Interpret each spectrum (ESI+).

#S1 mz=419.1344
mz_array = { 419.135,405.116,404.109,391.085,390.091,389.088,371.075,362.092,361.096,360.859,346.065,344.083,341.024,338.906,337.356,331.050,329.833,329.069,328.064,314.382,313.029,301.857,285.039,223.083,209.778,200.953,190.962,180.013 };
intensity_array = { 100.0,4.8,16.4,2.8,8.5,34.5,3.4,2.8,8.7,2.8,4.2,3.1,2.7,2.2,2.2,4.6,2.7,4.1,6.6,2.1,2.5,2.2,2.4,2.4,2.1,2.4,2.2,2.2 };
ann = ["precursor","C20H21O9+ (CH2 lost)","","","","C19H17O9+ (C2H6 lost)","C19H15O8+ (C2H8O lost)","","","","","","","","","","","","","","","","C15H9O6+","C8H15O7+","","","",""]
ID: Likely formula C21H22O9 ([M+H]+, ion C21H23O9+). Class: Flavonoids. (p = 0.86). Elutes at 340 s.

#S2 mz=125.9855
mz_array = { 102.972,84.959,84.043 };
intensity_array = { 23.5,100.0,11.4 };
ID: Likely calcium adduct ion: CaC3H4NO2+. (p = 0.65). Elutes at 340 s.

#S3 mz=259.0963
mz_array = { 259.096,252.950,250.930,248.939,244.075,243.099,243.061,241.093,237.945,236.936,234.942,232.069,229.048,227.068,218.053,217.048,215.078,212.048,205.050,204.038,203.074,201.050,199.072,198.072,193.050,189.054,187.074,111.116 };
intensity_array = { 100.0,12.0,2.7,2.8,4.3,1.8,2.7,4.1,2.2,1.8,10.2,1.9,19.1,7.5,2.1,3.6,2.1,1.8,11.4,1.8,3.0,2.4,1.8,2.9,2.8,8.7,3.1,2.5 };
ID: Composition C15H15O4+; not identified further. Elutes at 331 s.

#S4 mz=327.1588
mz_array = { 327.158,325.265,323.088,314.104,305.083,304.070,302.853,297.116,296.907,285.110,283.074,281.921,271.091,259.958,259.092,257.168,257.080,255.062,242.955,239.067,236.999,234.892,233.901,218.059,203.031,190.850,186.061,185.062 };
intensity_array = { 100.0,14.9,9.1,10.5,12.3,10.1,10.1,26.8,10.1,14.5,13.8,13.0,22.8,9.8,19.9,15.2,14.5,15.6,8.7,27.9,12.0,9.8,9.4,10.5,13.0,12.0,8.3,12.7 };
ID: Ion formula probably C20H23O4+. Some main peaks are unassigned, so the spectrum may be mixed. Elutes at 335 s.

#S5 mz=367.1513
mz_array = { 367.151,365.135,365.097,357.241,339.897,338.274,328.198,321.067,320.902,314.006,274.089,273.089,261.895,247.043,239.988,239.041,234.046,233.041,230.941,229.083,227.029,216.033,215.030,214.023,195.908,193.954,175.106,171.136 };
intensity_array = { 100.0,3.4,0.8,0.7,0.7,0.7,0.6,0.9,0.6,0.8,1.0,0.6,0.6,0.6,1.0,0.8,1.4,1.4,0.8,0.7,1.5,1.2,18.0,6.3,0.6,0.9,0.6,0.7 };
ann = ["precursor","","","","","","","","","","","","","","","","","C10H10NaO5+","","C12H14NaO3+","","","C10H8NaO4+","","","","",""]
ID: Likely formula C20H24O5 ([M+Na]+, ion C20H24NaO5+). (p = 0.84). Elutes at 340 s.
Chance of each structure for C20H24O5 [M+Na]+: COc1c(OCC=C(C)CCC2OC2(C)C)ccc2ccc(=O)oc12: 0.07; COc1c(OCC=C(C)CC(O)C=C(C)C)ccc2ccc(=O)oc12: 0.04; COc1c(OCC=C(C)CC=CC(C)(C)O)ccc2ccc(=O)oc12: 0.03; other: 0.86

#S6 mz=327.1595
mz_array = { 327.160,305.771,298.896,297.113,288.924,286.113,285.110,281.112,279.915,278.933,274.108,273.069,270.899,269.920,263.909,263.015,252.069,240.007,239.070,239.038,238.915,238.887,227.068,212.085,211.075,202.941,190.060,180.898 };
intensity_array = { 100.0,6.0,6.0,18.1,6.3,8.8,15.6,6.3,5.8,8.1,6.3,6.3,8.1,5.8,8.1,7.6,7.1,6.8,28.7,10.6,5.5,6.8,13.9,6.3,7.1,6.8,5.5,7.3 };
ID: Composition C20H23O4+; not identified further. Elutes at 338 s.

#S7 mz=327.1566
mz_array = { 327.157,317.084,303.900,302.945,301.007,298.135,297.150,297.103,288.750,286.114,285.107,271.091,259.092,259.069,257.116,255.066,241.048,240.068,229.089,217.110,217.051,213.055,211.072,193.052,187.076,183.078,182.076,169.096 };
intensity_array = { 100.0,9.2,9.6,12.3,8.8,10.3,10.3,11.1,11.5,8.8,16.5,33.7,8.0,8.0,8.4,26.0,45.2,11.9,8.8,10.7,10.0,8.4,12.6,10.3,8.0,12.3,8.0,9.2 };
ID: Composition C20H23O4+; not identified further. A better scan would help confirm this. Elutes at 334 s.

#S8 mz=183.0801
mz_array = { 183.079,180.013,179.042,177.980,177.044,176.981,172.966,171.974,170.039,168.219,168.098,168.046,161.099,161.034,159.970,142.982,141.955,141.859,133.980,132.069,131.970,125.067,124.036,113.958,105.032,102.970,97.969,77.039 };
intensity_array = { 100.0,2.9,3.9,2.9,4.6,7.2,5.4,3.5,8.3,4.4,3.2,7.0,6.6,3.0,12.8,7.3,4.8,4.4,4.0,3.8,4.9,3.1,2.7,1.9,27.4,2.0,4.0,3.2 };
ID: [M+H]+ of C13H10O; best candidate, uncertain: Benzophenone, O=C(c1ccccc1)c1ccccc1. Elutes at 338 s.

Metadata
Source: Citrus sinensis
Mass spectrometer: maXis 4G
Preparation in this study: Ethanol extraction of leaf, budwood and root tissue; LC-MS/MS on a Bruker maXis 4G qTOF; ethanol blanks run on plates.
This injection: disease rating: 2.5; material: Budwood; health: Survivor; strain: Ruby Red scion; extract: ethanol; setting: orchard grove; genotype: rootstock 897 (Cleo x Flying Dragon Trifoliate)
Data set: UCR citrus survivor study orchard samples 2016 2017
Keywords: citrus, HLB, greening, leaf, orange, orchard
